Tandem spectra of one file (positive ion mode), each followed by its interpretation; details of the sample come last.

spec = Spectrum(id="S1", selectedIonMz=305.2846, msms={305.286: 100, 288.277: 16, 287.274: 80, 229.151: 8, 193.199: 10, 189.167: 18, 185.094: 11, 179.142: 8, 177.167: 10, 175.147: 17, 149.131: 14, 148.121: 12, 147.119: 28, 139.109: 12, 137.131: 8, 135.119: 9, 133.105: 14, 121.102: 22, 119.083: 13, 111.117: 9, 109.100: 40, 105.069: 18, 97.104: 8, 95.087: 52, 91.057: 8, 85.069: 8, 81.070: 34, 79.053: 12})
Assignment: Composition C21H37O+; not identified further. A better scan would help confirm this. Eluted at 5.2 min.

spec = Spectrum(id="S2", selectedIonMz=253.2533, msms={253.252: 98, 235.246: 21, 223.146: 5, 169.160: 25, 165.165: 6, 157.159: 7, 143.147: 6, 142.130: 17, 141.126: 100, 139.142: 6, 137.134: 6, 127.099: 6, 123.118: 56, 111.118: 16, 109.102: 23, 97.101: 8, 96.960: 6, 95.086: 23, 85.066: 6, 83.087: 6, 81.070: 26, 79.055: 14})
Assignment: Ion C17H33O+, likely [M+H]+ of C17H32O; structure open. Eluted at 5.2 min.
Assigned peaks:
  253.252: C17H33O+ (precursor)
  169.160: C11H21O+ loss of C6H12
  165.165: C12H21+ loss of C5H12O
  157.159: C10H21O+ loss of C7H12
  137.134: C10H17+
  123.118: C9H15+
  109.102: C8H13+
  97.101: C7H13+
  95.086: C7H11+
  85.066: C5H9O+
  83.087: C6H11+
  81.070: C6H9+
  79.055: C6H7+

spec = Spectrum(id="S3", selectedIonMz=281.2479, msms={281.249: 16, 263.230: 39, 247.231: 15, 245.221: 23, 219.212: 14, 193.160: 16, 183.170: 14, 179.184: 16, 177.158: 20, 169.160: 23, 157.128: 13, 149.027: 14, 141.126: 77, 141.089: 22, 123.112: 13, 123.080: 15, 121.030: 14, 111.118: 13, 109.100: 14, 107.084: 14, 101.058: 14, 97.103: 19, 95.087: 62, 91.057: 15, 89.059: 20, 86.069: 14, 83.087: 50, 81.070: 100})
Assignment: Composition C18H33O2+; not identified further. Much of the strong signal is not assigned to this ion. Eluted at 5.2 min.

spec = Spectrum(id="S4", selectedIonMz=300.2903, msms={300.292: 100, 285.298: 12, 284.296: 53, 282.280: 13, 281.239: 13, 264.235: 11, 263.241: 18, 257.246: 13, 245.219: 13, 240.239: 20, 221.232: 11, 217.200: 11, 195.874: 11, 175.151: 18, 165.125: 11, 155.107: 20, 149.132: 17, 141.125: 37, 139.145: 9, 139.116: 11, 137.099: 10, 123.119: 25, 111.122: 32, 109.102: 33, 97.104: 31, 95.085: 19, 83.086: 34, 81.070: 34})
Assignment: Composition C18H38NO2+; not identified further. Eluted at 5.3 min.

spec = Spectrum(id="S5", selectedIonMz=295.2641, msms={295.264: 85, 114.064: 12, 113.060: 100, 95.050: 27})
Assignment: Ion C19H35O2+, likely [M+H]+ of C19H34O2; structure open. Eluted at 5.3 min.
Assigned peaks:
  295.264: C19H35O2+ (precursor)
  113.060: C6H9O2+
  95.050: C6H7O+
Possible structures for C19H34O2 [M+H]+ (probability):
  0.19 tridecyl (2E,4E)-hexa-2,4-dienoate, CC=CC=CC(=O)OCCCCCCCCCCCCC
  0.81 not listed

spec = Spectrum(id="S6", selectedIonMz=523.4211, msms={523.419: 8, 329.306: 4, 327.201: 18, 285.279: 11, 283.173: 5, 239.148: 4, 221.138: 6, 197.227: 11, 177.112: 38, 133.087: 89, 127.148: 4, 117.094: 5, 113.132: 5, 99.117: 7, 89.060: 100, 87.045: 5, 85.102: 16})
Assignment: [M+H]+ of C28H58O8; a weak lead is CCCCCCCCCCCCCCOCCOCCOCCOCCOCCOCCOCCO or something close to it. Eluted at 5.4 min.
Assigned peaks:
  523.419: C28H59O8+ (precursor)
  329.306: C20H41O3+
  327.201: C14H31O8+
  285.279: C18H37O2+
  197.227: C14H29+
  127.148: C9H19+
  113.132: C8H17+
  99.117: C7H15+
  87.045: C4H7O2+
  85.102: C6H13+
Possible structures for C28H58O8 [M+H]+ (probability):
  0.30 CCCCCCCCCCCCCCOCCOCCOCCOCCOCCOCCOCCO
  0.70 not listed

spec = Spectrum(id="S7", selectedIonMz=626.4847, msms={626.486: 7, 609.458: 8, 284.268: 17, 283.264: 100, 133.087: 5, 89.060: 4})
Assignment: [M+NH4]+ of C32H64O10; a weak lead is CCCCCCCCCCCCCCCC(=O)OCCOCCOCCOCCOCCOCCOCCOCCO or something close to it. Eluted at 5.7 min.
Assigned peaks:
  626.486: C32H68NO10+ (precursor)
  609.458: C32H65O10+ loss of NH3
  283.264: C18H35O2+
  133.087: C6H13O3+
  89.060: C4H9O2+
Possible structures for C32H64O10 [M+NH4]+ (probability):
  0.40 CCCCCCCCCCCCCCCC(=O)OCCOCCOCCOCCOCCOCCOCCOCCO
  0.60 not listed

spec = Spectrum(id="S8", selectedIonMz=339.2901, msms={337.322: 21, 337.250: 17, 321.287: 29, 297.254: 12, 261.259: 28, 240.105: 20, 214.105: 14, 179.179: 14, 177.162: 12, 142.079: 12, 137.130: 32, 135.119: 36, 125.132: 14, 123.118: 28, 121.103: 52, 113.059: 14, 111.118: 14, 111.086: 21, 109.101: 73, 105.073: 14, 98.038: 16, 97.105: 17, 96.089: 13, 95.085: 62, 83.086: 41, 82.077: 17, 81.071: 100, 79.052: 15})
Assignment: Composition C21H39O3+; not identified further. Eluted at 5.7 min.

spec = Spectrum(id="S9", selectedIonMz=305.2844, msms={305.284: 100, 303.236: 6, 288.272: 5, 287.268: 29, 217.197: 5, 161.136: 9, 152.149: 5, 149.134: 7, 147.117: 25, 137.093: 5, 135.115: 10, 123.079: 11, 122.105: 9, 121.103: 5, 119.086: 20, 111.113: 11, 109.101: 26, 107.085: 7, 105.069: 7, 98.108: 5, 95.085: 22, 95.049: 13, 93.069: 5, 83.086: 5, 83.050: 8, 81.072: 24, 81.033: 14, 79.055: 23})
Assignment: Composition C21H37O+; not identified further. Eluted at 5.8 min.

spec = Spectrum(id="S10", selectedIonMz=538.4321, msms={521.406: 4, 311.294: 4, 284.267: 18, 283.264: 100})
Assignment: Likely CCCCCCCCCCCCCCCC(=O)OCCOCCOCCOCCOCCOCCO or a close isomer (C28H56O8, [M+NH4]+). Likely class: Fatty Acyls. Eluted at 5.8 min.
Assigned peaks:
  521.406: C28H57O8+ loss of NH3
  283.264: C18H35O2+
Possible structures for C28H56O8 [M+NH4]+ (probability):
  0.72 CCCCCCCCCCCCCCCC(=O)OCCOCCOCCOCCOCCOCCO
  0.28 not listed

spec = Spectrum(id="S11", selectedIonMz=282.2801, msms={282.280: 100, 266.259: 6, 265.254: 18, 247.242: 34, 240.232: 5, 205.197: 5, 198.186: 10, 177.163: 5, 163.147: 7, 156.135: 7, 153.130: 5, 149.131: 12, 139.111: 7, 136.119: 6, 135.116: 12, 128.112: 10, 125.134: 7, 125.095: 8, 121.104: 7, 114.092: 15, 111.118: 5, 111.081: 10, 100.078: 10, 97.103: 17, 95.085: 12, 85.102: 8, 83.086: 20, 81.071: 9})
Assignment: Tentatively the lipid FA 18:1 amide (C18H35NO, [M+H]+). Eluted at 5.9 min.
Assigned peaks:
  282.280: C18H36NO+ (precursor)
  265.254: C18H33O+ loss of NH3
  247.242: C18H31+ loss of H2O + NH3
  240.232: C15H30NO+ loss of C3H6
  205.197: C15H25+ loss of C3H11NO
  198.186: C12H24NO+ loss of C6H12
  139.111: C9H15O+
  135.116: C10H15+
  125.134: C9H17+
  114.092: C6H12NO+
  111.118: C8H15+
  111.081: C7H11O+
  95.085: C7H11+
  85.102: C6H13+
  83.086: C6H11+
  81.071: C6H9+

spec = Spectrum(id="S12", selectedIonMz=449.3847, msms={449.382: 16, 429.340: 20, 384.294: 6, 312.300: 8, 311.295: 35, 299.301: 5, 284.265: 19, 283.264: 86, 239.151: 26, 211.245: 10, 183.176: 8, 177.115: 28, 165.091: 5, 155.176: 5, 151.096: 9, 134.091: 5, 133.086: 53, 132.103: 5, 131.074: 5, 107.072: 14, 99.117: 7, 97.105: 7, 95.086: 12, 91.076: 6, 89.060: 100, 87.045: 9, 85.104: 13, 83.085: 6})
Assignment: Low-mass fragments fit 99.117 C7H15+, 95.086 C7H11+, 91.076 C4H11O2+, 89.060 C4H9O2+, 87.045 C4H7O2+, 83.085 C6H11+. Possible markers: 89.060 (polyethylene glycol unit). Formula candidates: C25H53O6+ (score 0.19, explains 45%). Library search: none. Eluted at 5.9 min.

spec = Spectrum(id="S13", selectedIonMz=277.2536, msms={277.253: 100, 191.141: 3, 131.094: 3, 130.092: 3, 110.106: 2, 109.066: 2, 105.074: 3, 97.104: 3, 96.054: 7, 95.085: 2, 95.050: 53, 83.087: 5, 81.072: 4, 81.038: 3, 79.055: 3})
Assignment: Ion C19H33O+, likely [M+H]+ of C19H32O; structure open. A better scan would help confirm this. Eluted at 6.0 min.
Assigned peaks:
  277.253: C19H33O+ (precursor)
  95.085: C7H11+
  95.050: C6H7O+
  79.055: C6H7+
Possible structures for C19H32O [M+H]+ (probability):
  0.23 3-tridecylphenol, CCCCCCCCCCCCCc1cccc(O)c1
  0.04 2-[(E)-pentadec-1-enyl]furan, CCCCCCCCCCCCCC=Cc1ccco1
  0.73 not listed

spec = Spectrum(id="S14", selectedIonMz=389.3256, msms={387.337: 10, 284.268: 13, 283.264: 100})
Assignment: Likely 2-[2-(2-hydroxyethoxy)ethoxy]ethyl hexadecanoate, CCCCCCCCCCCCCCCC(=O)OCCOCCOCCO or a close isomer (C22H44O5, [M+H]+). Eluted at 6.2 min.
Assigned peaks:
  283.264: C18H35O2+
Possible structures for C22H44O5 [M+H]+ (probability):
  0.76 2-[2-(2-hydroxyethoxy)ethoxy]ethyl hexadecanoate, CCCCCCCCCCCCCCCC(=O)OCCOCCOCCO
  0.24 not listed

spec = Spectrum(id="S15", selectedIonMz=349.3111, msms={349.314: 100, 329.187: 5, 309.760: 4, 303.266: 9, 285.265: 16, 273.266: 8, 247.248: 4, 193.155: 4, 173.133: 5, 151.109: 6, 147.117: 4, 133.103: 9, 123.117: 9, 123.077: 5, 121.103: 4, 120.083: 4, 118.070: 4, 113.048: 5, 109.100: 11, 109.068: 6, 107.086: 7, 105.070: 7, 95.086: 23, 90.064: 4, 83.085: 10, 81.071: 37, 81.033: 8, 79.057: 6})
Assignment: Low-mass fragments fit 147.117 C11H15+, 123.117 C9H15+, 107.086 C8H11+, 105.070 C8H9+, 95.086 C7H11+, 83.085 C6H11+, 81.071 C6H9+. No formula scored well. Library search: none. Eluted at 6.2 min.

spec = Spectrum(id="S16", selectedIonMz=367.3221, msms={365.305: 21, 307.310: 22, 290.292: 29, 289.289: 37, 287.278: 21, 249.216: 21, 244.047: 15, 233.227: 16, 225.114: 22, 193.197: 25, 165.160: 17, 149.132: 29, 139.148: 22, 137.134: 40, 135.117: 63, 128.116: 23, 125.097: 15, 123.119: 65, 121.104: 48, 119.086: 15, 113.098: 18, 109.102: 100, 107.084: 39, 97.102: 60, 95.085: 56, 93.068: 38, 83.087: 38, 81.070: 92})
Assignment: Composition C23H43O3+; not identified further. Eluted at 6.3 min.

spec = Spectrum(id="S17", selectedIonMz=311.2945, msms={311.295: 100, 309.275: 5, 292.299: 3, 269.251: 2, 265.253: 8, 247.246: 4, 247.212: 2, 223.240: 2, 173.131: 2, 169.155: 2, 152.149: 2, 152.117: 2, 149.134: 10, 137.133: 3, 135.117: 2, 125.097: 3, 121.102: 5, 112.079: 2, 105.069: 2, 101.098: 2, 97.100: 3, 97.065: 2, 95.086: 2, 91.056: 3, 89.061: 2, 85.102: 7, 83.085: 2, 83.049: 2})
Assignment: Ion C20H39O2+, likely [M+H]+ of C20H38O2; structure open. Likely class: Fatty Acyls. Eluted at 6.3 min.
Assigned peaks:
  311.295: C20H39O2+ (precursor)
  265.253: C18H33O+ loss of C2H6O
  149.134: C11H17+
  137.133: C10H17+
  135.117: C10H15+
  125.097: C8H13O+
  121.102: C9H13+
  97.100: C7H13+
  97.065: C6H9O+
  95.086: C7H11+
  85.102: C6H13+
  83.085: C6H11+
  83.049: C5H7O+

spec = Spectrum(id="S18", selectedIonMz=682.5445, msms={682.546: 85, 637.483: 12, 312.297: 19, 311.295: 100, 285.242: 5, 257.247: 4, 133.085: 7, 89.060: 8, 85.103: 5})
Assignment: [M+NH4]+ of C36H72O10; a weak lead is CCCCCCCCCCCCCCCCCC(=O)OCCOCCOCCOCCOCCOCCOCCOCCOCC or something close to it. Likely class: Fatty Acyls. Eluted at 6.4 min.
Assigned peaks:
  682.546: C36H76NO10+ (precursor)
  311.295: C20H39O2+
  285.242: C17H33O3+
  257.247: C16H33O2+
Possible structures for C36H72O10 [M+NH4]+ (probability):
  0.66 CCCCCCCCCCCCCCCCCC(=O)OCCOCCOCCOCCOCCOCCOCCOCCOCC
  0.04 CCCCCCCCC=CCCCCCCCCOCCOCCOCCOCCOCCOCCOCCOCCOCCO
  0.30 not listed

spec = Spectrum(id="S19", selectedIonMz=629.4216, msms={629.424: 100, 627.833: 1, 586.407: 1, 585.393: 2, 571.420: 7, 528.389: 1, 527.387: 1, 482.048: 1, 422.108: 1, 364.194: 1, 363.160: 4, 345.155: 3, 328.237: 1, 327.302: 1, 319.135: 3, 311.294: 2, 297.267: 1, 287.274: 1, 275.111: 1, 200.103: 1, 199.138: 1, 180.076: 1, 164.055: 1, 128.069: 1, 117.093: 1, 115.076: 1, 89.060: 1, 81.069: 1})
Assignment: [M+Na]+ of C32H62O10; a weak lead is CCCCCCCCCCCCCCCCCC(=O)OCCOCCOCCOCCOCCOCCOCC(=O)O or something close to it. A better scan would help confirm this. Eluted at 6.4 min.
Assigned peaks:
  629.424: C32H62NaO10+ (precursor)
  311.294: C20H39O2+
  287.274: C21H35+
  275.111: C10H20NaO7+
  115.076: C6H11O2+
  89.060: C4H9O2+
  81.069: C6H9+
Possible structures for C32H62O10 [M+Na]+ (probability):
  0.51 CCCCCCCCCCCCCCCCCC(=O)OCCOCCOCCOCCOCCOCCOCC(=O)O
  0.04 polysorbate 60, CCCCCCCCCCCCCCCCCC(=O)OCCOCC(OCCO)C1OCC(OCCO)C1OCCO
  0.45 not listed

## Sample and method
Species: Homo sapiens
Instrument: maXis
Preparation in this study: Fecal extracts analysed by untargeted LC-MS/MS on a Bruker maXis qTOF mass spectrometer.
Material: feces
Plant types per week: fewer than 5
Method: maXis qTOF LC-MS/MS
Project: Feature-Based Molecular Networking Workshop - American Gut subset with metadata for plant consumption
MassIVE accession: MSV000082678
